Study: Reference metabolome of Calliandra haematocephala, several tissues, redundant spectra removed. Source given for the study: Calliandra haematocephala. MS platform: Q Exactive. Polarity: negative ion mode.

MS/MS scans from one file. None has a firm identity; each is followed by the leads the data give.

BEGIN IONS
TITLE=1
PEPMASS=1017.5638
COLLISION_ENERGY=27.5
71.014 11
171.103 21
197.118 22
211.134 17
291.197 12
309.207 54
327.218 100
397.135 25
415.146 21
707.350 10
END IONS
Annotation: Fragments with one fitting formula: 171.103 C9H15O3-, 71.014 C3H3O2-. No formula scored well. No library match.

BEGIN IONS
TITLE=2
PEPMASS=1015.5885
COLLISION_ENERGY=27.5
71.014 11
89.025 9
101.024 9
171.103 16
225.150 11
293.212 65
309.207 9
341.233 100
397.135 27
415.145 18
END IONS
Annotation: Fragments with one fitting formula: 171.103 C9H15O3-, 101.024 C4H5O3-, 89.025 C3H5O3-, 71.014 C3H3O2-. No formula scored well. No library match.

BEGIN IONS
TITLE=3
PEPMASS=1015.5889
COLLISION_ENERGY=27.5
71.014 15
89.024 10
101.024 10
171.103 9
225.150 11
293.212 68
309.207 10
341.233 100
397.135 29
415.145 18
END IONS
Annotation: Fragments with one fitting formula: 171.103 C9H15O3-, 101.024 C4H5O3-, 89.024 C3H5O3-, 71.014 C3H3O2-. No formula scored well. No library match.

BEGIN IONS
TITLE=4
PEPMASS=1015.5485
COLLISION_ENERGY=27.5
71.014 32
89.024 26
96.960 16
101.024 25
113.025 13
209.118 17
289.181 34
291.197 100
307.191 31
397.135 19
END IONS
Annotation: Fragments with one fitting formula: 113.025 C5H5O3-, 101.024 C4H5O3-, 89.024 C3H5O3-, 71.014 C3H3O2-. No formula scored well. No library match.

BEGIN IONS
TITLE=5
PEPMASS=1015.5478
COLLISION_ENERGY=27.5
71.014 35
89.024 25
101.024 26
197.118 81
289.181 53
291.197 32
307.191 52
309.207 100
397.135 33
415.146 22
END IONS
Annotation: Fragments with one fitting formula: 101.024 C4H5O3-, 89.024 C3H5O3-, 71.014 C3H3O2-. No formula scored well. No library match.

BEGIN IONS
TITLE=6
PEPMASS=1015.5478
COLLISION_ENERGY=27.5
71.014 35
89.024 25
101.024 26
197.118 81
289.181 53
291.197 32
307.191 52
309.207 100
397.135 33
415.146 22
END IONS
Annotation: Fragments with one fitting formula: 101.024 C4H5O3-, 89.024 C3H5O3-, 71.014 C3H3O2-. No formula scored well. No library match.

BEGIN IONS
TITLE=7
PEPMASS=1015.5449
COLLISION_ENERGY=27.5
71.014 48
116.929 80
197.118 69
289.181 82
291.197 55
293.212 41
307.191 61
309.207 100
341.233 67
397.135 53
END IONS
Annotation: Fragments with one fitting formula: 71.014 C3H3O2-. No formula scored well. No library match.

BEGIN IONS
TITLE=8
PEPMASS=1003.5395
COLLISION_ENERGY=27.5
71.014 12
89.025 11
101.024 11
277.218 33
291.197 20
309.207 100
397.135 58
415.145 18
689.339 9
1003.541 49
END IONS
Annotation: Fragments with one fitting formula: 101.024 C4H5O3-, 89.025 C3H5O3-, 71.014 C3H3O2-. No formula scored well. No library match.

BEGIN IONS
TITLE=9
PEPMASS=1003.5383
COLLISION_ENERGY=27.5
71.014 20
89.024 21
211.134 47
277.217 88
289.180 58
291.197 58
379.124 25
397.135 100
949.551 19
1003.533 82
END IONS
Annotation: Fragments with one fitting formula: 89.024 C3H5O3-, 71.014 C3H3O2-. No formula scored well. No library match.

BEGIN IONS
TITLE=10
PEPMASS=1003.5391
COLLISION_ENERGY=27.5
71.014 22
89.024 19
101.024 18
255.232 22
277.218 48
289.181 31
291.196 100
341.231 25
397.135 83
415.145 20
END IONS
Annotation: Fragments with one fitting formula: 101.024 C4H5O3-, 89.024 C3H5O3-, 71.014 C3H3O2-. No formula scored well. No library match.

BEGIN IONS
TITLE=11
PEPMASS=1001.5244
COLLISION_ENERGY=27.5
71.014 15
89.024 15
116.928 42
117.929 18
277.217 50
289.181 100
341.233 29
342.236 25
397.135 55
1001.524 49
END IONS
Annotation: Fragments with one fitting formula: 89.024 C3H5O3-, 71.014 C3H3O2-. No formula scored well. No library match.
